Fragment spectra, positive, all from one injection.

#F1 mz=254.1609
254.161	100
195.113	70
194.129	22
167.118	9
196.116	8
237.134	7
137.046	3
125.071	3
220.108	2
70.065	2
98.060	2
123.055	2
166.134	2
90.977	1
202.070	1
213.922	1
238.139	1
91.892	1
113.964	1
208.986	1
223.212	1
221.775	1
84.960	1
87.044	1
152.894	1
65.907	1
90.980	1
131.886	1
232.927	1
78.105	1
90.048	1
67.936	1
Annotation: Tentatively Verpacamide A, NC(N)=NCCCC1NC(=O)C2CCCN2C1=O or a related isomer (C11H19N5O2, [M+H]+). Likely class: Carboxylic acids and derivatives. Estimated probability 0.59. RT 0.4 min.
Structure candidates for C11H19N5O2 [M+H]+, most likely first: Verpacamide A, NC(N)=NCCCC1NC(=O)C2CCCN2C1=O, p=59%; not listed, p=41%
Annotated peaks: 254.161 C11H20N5O2+ precursor; 237.134 C11H17N4O2+ (loss of NH3); 195.113 C10H15N2O2+ (loss of CH5N3); 194.129 C10H16N3O+ (loss of CH4N2O); 167.118 C9H15N2O+ (loss of C2H5N3O); 137.046 C5H5N4O+

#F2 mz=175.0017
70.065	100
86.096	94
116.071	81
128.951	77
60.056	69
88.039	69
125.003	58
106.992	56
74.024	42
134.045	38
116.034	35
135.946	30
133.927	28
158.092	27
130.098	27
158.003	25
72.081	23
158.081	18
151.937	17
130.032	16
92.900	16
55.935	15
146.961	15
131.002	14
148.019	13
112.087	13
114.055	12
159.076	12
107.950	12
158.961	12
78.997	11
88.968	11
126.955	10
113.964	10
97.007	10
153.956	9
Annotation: No confident match or formula. RT 0.4 min.

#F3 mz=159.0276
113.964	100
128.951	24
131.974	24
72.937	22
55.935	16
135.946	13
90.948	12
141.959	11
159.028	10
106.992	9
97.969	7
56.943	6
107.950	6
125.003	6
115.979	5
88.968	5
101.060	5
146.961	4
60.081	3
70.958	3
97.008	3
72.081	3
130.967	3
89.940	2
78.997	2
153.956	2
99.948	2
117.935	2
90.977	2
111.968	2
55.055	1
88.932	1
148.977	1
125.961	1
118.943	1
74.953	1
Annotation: Reads as inorganic or metal-containing ion. Estimated probability 0.80. RT 0.4 min.

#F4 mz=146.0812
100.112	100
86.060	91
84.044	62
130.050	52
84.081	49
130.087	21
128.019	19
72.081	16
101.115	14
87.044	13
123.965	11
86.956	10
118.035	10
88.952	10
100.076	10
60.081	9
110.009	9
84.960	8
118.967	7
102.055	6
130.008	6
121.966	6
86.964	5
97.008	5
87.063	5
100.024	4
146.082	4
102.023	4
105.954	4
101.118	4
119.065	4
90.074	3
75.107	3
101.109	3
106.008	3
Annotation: Ion formula C6H12NO3+; adduct and structure open. Estimated probability 1.00. RT 0.4 min.
Annotated peaks: 146.082 C6H12NO3+ precursor; 130.050 C5H8NO3+ (loss of CH4); 102.055 C4H8NO2+ (loss of C2H4O); 100.076 C5H10NO+ (loss of CH2O2); 87.044 C4H7O2+ (loss of C2H5NO); 86.060 C4H8NO+ (loss of C2H4O2); 84.081 C5H10N+ (loss of CH2O3); 84.044 C4H6NO+ (loss of C2H6O2); 72.081 C4H10N+ (loss of C2H2O3); 60.081 C3H10N+ (loss of C3H2O3)

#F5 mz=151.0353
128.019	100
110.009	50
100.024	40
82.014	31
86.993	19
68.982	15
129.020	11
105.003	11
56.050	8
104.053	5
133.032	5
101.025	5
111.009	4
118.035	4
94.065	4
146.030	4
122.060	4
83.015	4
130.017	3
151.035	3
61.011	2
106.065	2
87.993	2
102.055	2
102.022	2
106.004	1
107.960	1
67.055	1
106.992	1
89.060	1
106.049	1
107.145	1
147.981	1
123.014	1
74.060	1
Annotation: Reads as magnesium adduct ion (MgC5H7N2O2+). Estimated probability 0.79. RT 0.4 min.

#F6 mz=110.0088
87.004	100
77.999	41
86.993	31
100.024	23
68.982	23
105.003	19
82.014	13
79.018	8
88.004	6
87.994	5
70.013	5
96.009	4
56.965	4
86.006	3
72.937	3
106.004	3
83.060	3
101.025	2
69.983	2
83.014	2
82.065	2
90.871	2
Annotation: Reads as magnesium adduct ion (MgC3H4NO2+). Estimated probability 0.96. RT 0.4 min.

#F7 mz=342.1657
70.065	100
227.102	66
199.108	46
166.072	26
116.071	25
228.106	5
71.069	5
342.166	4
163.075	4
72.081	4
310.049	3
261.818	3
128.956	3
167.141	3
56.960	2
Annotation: Likely Pro-Glu-Pro, O=C(O)CCC(NC(=O)C1CCCN1)C(=O)N1CCCC1C(=O)O or a close isomer (C15H23N3O6, [M+H]+). Estimated probability 0.71. RT 0.4 min.
Structure candidates for C15H23N3O6 [M+H]+, most likely first: Pro-Glu-Pro, O=C(O)CCC(NC(=O)C1CCCN1)C(=O)N1CCCC1C(=O)O, p=71%; not listed, p=29%
Annotated peaks: 342.166 C15H24N3O6+ precursor; 227.102 C10H15N2O4+; 199.108 C9H15N2O3+; 163.075 C10H11O2+; 116.071 C5H10NO2+; 70.065 C4H8N+

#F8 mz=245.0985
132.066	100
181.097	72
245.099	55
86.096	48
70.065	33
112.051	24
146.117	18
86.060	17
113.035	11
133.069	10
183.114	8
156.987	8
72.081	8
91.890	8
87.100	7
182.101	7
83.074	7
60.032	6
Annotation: Fragments with one fitting formula: 112.051 C4H6N3O+. RT 0.4 min.

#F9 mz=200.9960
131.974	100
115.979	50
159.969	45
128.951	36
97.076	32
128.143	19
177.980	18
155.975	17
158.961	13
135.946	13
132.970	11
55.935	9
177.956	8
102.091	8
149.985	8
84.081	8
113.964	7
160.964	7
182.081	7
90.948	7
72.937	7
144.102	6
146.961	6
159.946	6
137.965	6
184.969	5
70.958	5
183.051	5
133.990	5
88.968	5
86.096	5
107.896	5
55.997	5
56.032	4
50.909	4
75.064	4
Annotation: Reads as inorganic or metal-containing ion. Estimated probability 0.80. RT 0.4 min.

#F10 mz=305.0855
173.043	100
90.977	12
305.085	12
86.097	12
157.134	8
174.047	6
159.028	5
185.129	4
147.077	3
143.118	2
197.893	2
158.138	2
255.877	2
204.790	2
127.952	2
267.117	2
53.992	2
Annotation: Ion C11H14N4NaO5+, likely [M+Na]+ of C11H14N4O5; structure open. A better scan would help confirm this. Estimated probability 0.82. RT 0.5 min.
Annotated peaks: 305.085 C11H14N4NaO5+ precursor; 173.043 C6H6N4NaO+; 159.028 C5H4N4NaO+; 86.097 C5H12N+

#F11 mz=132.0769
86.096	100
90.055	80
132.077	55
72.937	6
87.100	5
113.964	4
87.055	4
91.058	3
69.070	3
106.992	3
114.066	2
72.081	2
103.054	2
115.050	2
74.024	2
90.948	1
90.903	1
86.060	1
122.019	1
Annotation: Ion formula C4H10N3O2+; adduct and structure open. A better scan would help confirm this. RT 0.5 min.

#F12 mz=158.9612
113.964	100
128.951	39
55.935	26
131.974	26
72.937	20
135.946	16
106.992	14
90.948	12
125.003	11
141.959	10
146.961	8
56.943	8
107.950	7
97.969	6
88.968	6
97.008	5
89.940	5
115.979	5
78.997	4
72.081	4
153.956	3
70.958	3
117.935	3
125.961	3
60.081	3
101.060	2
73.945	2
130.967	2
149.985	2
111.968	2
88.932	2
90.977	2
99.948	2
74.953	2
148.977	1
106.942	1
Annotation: Reads as inorganic or metal-containing ion. Estimated probability 0.80. RT 0.5 min.

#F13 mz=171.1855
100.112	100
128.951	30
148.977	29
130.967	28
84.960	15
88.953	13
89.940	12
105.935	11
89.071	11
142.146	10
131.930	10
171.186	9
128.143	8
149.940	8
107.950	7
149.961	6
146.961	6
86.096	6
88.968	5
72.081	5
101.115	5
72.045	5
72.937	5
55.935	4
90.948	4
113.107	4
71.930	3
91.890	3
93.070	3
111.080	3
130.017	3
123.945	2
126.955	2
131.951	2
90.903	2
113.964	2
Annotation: Ion C10H23N2+, likely [M+H]+ of C10H22N2; structure open. Much of the strong signal is not assigned to this ion. RT 0.5 min.

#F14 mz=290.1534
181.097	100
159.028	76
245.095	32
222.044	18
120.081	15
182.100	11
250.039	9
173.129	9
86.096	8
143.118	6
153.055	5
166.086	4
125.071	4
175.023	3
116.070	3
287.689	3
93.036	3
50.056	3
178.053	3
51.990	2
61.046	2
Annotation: Ion formula probably C12H24N3O3S+. This ion alone may not settle the call. Estimated probability 0.63. RT 0.5 min.
Annotated peaks: 245.095 C10H17N2O3S+ (loss of C2H7N); 181.097 C9H13N2O2+; 173.129 C8H17N2O2+; 166.086 C9H12NO2+; 153.055 C8H9O3+; 143.118 C7H15N2O+; 120.081 C8H10N+; 86.096 C5H12N+

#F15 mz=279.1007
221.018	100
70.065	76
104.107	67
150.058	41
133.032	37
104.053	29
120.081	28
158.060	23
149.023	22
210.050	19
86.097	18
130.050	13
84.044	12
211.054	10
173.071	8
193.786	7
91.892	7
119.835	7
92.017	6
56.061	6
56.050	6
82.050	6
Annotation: Ion formula C10H19N2O5S+; adduct and structure open. Likely class: Carboxylic acids and derivatives. Estimated probability 0.96. RT 0.5 min.
Annotated peaks: 211.054 C9H11N2O2S+ (loss of CH8O3); 173.071 C10H9N2O+; 150.058 C5H12NO2S+; 149.023 C8H5O3+; 133.032 C5H9O2S+; 130.050 C5H8NO3+; 120.081 C8H10N+; 104.107 C5H14NO+; 104.053 C4H10NS+; 92.017 C2H6NOS+; 86.097 C5H12N+; 84.044 C4H6NO+; 70.065 C4H8N+; 56.050 C3H6N+

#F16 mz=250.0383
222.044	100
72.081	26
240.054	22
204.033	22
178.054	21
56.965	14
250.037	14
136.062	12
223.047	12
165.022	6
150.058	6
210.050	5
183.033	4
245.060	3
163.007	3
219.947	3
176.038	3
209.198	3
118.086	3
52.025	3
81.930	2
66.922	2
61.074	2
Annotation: Reads as calcium adduct ion (CaC10H12NO4+). A better scan would help confirm this. Estimated probability 0.92. RT 0.5 min.

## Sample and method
Organism: Mus sp.
Instrument: Q Exactive
Material: small intestine lumen contents
Project: Mice GI lumen contents
